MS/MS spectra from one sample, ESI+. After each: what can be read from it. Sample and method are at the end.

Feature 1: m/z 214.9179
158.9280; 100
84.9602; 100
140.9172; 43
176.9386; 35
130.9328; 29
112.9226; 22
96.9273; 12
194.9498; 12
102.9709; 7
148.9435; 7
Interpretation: Likely inorganic or metal-containing ion. RT 0.2 min.

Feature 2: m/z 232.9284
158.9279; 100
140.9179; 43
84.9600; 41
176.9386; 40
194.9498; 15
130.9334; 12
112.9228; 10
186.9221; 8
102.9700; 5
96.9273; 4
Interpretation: Likely inorganic or metal-containing ion. RT 0.2 min.

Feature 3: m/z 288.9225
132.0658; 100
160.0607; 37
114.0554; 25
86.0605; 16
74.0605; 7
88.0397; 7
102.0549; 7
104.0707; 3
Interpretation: By mass alone: 88.0397 C3H6NO2+, 86.0605 C4H8NO+, 74.0605 C3H8NO+. RT 0.2 min.

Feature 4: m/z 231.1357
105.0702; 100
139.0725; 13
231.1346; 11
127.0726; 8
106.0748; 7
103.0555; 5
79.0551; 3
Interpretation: Tentatively 2-N-[(2-methylphenyl)methyl]-1,3,5-triazine-2,4,6-triamine, Cc1ccccc1CNc1nc(N)nc(N)n1 (C11H14N6, [M+H]+). Likely class: Benzene and substituted derivatives. RT 3.6 min.
Chance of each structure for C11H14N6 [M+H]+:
  2-N-[(2-methylphenyl)methyl]-1,3,5-triazine-2,4,6-triamine, Cc1ccccc1CNc1nc(N)nc(N)n1 0.51
  2-N-[(4-methylphenyl)methyl]-1,3,5-triazine-2,4,6-triamine, Cc1ccc(CNc2nc(N)nc(N)n2)cc1 0.04
  none of these 0.45

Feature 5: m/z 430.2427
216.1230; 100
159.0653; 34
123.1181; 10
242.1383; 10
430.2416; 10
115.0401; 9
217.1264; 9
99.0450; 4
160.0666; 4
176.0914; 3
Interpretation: Likely COC(=O)CCC(=O)OCCN1C(C)(C)CC(OC(=O)CCC(=O)OC)CC1(C)C (C21H35NO8, [M+H]+). Likely class: Carboxylic acids and derivatives. RT 4.0 min.
Chance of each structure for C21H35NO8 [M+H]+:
  COC(=O)CCC(=O)OCCN1C(C)(C)CC(OC(=O)CCC(=O)OC)CC1(C)C 0.78
  none of these 0.22
Assigned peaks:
  430.2416 C21H36NO8+ precursor
  242.1383 C12H20NO4+
  216.1230 C10H18NO4+
  159.0653 C7H11O4+ from *CCOC(=O)CCC(=O)OC

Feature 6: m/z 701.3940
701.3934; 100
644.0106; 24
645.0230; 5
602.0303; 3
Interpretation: Ion formula probably C30H62NaO16+. Another ion of the same compound would help confirm this. RT 4.1 min.

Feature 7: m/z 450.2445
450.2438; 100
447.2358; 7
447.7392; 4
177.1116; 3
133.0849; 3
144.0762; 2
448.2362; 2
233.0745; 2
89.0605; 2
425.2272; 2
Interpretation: By mass alone: 144.0762 C5H10N3O2+, 89.0605 C4H9O2+. Possible markers: 89.0605 (polyethylene glycol unit). RT 4.3 min.

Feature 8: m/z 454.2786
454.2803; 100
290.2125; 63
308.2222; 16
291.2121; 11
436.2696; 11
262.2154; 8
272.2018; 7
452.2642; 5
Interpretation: Likely formula C24H39NO7 ([M+H]+, ion C24H40NO7+). RT 4.5 min.
Assigned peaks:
  454.2803 C24H40NO7+ precursor
  436.2696 C24H38NO6+ loss of H2O
  308.2222 C18H30NO3+
  291.2121 C22H27+
  290.2125 C18H28NO2+
  272.2018 C18H26NO+
  262.2154 C17H28NO+

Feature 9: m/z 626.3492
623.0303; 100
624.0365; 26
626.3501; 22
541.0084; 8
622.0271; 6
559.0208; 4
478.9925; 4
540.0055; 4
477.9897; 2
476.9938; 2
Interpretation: Ion formula probably C32H52NO11+. This scan alone may not settle the call. Much of the strong signal is not assigned to this ion. RT 4.7 min.

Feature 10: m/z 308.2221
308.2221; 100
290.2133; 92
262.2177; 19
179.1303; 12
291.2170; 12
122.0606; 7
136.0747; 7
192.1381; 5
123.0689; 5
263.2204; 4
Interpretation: The ion is C18H30NO3+. This scan alone may not settle the call. RT 4.8 min.

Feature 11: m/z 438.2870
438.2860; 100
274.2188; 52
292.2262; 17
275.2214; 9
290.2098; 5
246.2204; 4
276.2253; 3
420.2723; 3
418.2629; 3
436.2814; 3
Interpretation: Ion formula probably C24H40NO6+. RT 4.8 min.

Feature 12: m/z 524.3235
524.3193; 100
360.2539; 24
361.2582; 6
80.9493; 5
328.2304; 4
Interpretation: Ion formula probably C28H46NO8+. RT 5.0 min.
Assigned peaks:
  524.3193 C28H46NO8+ precursor
  360.2539 C22H34NO3+

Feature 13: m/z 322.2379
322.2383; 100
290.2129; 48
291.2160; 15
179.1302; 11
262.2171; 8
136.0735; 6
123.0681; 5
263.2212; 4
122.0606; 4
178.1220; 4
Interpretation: [M+H]+ of C19H31NO3; a weak lead is methyl 12-(5-hydroxy-6-methyl-2-pyridinyl)dodecanoate, COC(=O)CCCCCCCCCCCc1ccc(O)c(C)n1 or something close to it. RT 5.3 min.
Chance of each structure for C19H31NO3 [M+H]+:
  methyl 12-(5-hydroxy-6-methyl-2-pyridinyl)dodecanoate, COC(=O)CCCCCCCCCCCc1ccc(O)c(C)n1 0.27
  none of these 0.73
Assigned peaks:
  322.2383 C19H32NO3+ precursor
  290.2129 C18H28NO2+ loss of CH4O
  262.2171 C17H28NO+ loss of C2H4O2
  179.1302 C11H17NO+•
  178.1220 C11H16NO+
  123.0681 C7H9NO+•
  122.0606 C7H8NO+

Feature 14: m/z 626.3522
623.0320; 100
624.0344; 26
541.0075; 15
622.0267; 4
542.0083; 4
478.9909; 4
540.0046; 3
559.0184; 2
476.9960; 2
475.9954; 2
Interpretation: The ion is C32H52NO11+. This scan alone may not settle the call. Much of the strong signal is not assigned to this ion. RT 5.4 min.

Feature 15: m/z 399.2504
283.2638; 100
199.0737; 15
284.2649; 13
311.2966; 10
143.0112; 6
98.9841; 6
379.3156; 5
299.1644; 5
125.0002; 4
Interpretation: Ion formula probably C18H40O7P+. Much of the strong signal is not assigned to this ion. RT 7.4 min.

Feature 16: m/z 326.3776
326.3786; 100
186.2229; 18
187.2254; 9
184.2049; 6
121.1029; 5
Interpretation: The ion is C22H48N+. This scan alone may not settle the call. RT 8.0 min.

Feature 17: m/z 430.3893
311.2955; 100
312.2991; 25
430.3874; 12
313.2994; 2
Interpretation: [M]+ of C25H52NO4; a weak lead is bis(2-hydroxyethyl)-methyl-(2-octadecanoyloxyethyl)azanium, CCCCCCCCCCCCCCCCCC(=O)OCC[N+](C)(CCO)CCO or something close to it. RT 8.0 min.
Chance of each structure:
  bis(2-hydroxyethyl)-methyl-(2-octadecanoyloxyethyl)azanium, CCCCCCCCCCCCCCCCCC(=O)OCC[N+](C)(CCO)CCO as [M]+ 0.62
  2-(2-prop-2-enoxyethoxy)ethyl octadecanoate, C=CCOCCOCCOC(=O)CCCCCCCCCCCCCCCCC as [M+NH4]+ 0.04
  2-[2-[2-(methylamino)ethoxy]ethoxy]ethyl octadecanoate, CCCCCCCCCCCCCCCCCC(=O)OCCOCCOCCNC as [M+H]+ 0.03
  none of these 0.31
Assigned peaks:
  430.3874 C25H52NO4+ precursor
  311.2955 C20H39O2+

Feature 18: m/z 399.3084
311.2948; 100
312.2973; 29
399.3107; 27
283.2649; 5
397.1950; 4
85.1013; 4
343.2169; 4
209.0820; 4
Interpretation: Ranked ion formulas (unconfirmed): C23H43O5+ (55% of fragment height). RT 8.2 min.

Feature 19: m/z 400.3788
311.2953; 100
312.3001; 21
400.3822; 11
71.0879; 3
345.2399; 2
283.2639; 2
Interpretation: Ion formula probably C24H50NO3+. RT 8.3 min.
Chance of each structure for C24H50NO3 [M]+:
  2-hydroxyethyl-dimethyl-(2-octadecanoyloxyethyl)azanium, CCCCCCCCCCCCCCCCCC(=O)OCC[N+](C)(C)CCO 0.45
  none of these 0.55
Assigned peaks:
  400.3822 C24H50NO3+ precursor
  311.2953 C20H39O2+ loss of C4H11NO

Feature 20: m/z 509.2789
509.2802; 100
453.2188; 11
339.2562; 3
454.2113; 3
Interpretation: Tentatively CC(C)(C)c1cc2c(c(C(C)(C)C)c1)OP(=O)(O)Oc1c(cc(C(C)(C)C)cc1C(C)(C)C)C2 (C29H43O4P, [M+Na]+). Another ion of the same compound would help confirm this. RT 8.3 min.
Assigned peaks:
  509.2802 C29H43NaO4P+ precursor
  453.2188 C25H35NaO4P+ loss of C4H8

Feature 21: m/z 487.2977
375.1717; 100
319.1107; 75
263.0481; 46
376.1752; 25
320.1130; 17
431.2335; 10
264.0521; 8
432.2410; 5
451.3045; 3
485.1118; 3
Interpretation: Tentatively CC(C)(C)c1cc2c(c(C(C)(C)C)c1)OP(=O)(O)Oc1c(cc(C(C)(C)C)cc1C(C)(C)C)C2 (C29H43O4P, [M+H]+). Likely class: Organic phosphoric acids and derivatives. RT 8.3 min.
Chance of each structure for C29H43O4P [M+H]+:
  CC(C)(C)c1cc2c(c(C(C)(C)C)c1)OP(=O)(O)Oc1c(cc(C(C)(C)C)cc1C(C)(C)C)C2 0.58
  none of these 0.42
Assigned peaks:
  431.2335 C25H36O4P+ loss of C4H8
  375.1717 C21H28O4P+
  319.1107 C17H20O4P+

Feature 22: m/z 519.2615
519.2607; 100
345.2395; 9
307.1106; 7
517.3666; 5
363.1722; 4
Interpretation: Ion formula probably C32H36N2NaO3+. Another ion of the same compound would help confirm this. RT 8.6 min.

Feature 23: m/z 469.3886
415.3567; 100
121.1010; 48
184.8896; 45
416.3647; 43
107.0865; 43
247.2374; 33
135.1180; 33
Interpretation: Ion formula probably C28H53O5+. This scan alone may not settle the call. RT 9.0 min.
Chance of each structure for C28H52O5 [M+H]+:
  CC(CCCC(C)(O)CCCC(C)C(=O)O)CCCC1(C)CCC2CC(O)C(C)C(C)C2O1 0.10
  none of these 0.90
Assigned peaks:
  416.3647 C28H48O2+•
  415.3567 C28H47O2+ loss of 3 H2O
  121.1010 C9H13+

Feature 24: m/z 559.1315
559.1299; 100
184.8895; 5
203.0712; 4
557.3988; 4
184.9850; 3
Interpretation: Likely siloxane background ion. This scan alone may not settle the call. RT 9.0 min.

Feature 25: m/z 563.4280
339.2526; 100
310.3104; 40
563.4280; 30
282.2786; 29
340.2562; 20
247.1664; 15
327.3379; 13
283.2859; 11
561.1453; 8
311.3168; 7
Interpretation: Ion formula probably C32H60NaO6+. This scan alone may not settle the call. RT 9.1 min.
Assigned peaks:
  563.4280 C32H60NaO6+ precursor
  339.2526 C20H35O4+
  247.1664 C14H24NaO2+

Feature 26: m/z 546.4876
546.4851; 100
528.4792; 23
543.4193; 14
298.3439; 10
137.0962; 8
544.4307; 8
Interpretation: Ion formula probably C35H64NO3+. RT 9.4 min.

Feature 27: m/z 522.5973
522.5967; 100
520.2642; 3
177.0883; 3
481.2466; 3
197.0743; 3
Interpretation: The ion is C36H76N+. RT 9.5 min.

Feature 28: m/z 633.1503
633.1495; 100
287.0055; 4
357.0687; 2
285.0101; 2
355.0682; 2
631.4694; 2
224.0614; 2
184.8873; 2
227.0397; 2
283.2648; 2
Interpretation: Likely siloxane background ion. This scan alone may not settle the call. RT 9.6 min.

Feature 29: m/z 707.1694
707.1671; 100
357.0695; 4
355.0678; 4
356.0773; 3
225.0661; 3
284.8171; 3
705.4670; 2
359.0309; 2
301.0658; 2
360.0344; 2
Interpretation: Likely siloxane background ion. This scan alone may not settle the call. RT 10.1 min.

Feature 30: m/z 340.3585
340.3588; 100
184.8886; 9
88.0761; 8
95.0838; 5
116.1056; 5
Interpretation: Ion formula probably C22H46NO+. This scan alone may not settle the call. RT 10.3 min.

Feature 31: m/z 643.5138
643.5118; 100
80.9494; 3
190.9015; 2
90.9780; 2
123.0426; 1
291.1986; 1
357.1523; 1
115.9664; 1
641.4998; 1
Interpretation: Likely inorganic or metal-containing ion. RT 10.7 min.

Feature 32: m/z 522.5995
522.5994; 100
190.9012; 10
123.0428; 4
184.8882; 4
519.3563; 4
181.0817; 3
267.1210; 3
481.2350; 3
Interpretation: Ion formula probably C36H76N+. This scan alone may not settle the call. RT 10.7 min.

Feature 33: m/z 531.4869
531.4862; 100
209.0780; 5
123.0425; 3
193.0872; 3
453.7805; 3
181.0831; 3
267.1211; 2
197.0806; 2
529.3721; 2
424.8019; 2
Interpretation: The ion is C32H64N2NaO2+. Another ion of the same compound would help confirm this. RT 11.2 min.

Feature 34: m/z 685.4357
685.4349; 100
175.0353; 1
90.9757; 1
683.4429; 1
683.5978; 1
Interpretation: The ion is C42H63NaO4P+. Another ion of the same compound would help confirm this. RT 11.9 min.

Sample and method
Species: Homo sapiens
Instrument: maXis
Preparation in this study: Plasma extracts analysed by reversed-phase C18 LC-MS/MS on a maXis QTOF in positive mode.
Method: C18 reversed phase, positive mode, maXis QTOF
Material: blood plasma
Dataset: ONR - Human-Plasma - QTOF
MassIVE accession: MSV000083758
